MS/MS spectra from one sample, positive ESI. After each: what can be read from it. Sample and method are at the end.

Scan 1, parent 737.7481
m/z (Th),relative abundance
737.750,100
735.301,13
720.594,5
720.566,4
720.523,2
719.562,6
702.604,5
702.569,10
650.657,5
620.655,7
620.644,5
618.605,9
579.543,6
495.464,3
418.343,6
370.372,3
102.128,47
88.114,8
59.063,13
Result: Fragments with one fitting formula: 102.128 C6H16N+. Formula candidates: C47H97N2O3+ (32% of fragment height). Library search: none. Elutes at 8.8 min.

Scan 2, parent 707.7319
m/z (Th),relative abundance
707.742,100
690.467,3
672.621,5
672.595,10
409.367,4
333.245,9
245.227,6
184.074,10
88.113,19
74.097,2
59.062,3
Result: Fragments with one fitting formula: 88.113 C5H14N+, 74.097 C4H12N+. Formula: undetermined. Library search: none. Elutes at 8.9 min.

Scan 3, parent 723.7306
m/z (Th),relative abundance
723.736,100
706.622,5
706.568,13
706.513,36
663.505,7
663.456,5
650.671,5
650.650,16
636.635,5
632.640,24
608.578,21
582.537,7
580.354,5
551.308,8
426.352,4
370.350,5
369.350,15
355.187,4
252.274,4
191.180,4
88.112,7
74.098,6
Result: Fragments with one fitting formula: 88.112 C5H14N+. Formula: undetermined. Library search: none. Elutes at 9.0 min.

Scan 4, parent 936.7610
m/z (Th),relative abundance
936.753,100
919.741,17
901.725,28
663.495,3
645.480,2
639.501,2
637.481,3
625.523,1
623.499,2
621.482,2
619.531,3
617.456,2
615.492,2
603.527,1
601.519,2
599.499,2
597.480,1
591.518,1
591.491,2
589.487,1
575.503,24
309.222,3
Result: Precursor loses NH3 to 919.741, H2O + NH3 to 901.725. Formula: undetermined. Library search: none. Elutes at 9.2 min.

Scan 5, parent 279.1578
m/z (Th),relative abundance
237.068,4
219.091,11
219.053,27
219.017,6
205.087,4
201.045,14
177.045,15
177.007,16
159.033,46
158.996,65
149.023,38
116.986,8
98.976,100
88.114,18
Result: Likely calcium adduct ion: CaC10H27N2O4+. Elutes at 11.2 min.

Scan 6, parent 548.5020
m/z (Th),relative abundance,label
548.507,72,C35H66NO3+ (precursor)
531.474,12,
531.409,36,
507.247,4,
489.276,4,
489.253,5,
475.414,100,C31H55O3+ (loss of C4H11N)
468.392,11,
468.376,4,
451.354,4,
419.351,88,C27H47O3+
401.353,6,
345.209,5,
291.196,4,C18H27O3+
219.171,6,
205.120,5,
167.070,20,C9H11O3+
163.113,5,
149.058,39,
121.062,5,
107.051,15,
102.128,6,
Result: Likely Irganox 1076, CCCCCCCCCCCCCCCCCCOC(=O)CCc1cc(C(C)(C)C)c(O)c(C(C)(C)C)c1 or a close isomer (C35H62O3, [M+NH4]+). This scan alone may not settle the call. Elutes at 11.8 min.
Chance of each structure for C35H62O3 [M+NH4]+: 0.75 Irganox 1076, CCCCCCCCCCCCCCCCCCOC(=O)CCc1cc(C(C)(C)C)c(O)c(C(C)(C)C)c1; 0.25 not listed

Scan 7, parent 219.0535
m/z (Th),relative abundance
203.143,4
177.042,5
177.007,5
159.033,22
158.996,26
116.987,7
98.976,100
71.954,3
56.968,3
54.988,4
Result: Likely metal adduct ion. Elutes at 18.0 min.

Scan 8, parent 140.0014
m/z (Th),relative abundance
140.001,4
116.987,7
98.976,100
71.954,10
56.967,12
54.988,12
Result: Likely inorganic or metal-containing ion. Elutes at 18.1 min.

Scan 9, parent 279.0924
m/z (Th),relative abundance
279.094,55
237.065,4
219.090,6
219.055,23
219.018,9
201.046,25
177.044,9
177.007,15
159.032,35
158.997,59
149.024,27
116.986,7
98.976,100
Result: Ion formula C18H16OP+; adduct and structure open. Much of the strong signal is not assigned to this ion. Elutes at 18.2 min.

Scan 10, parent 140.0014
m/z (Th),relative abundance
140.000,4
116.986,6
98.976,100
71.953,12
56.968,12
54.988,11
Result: Likely inorganic or metal-containing ion. Elutes at 18.7 min.

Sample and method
Method: reversed phase LC-QTOF
Run type: pooled QC
Dataset: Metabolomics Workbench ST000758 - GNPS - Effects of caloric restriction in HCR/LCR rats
Tags: Metabolomics Workbench, ST000758, MS analysis
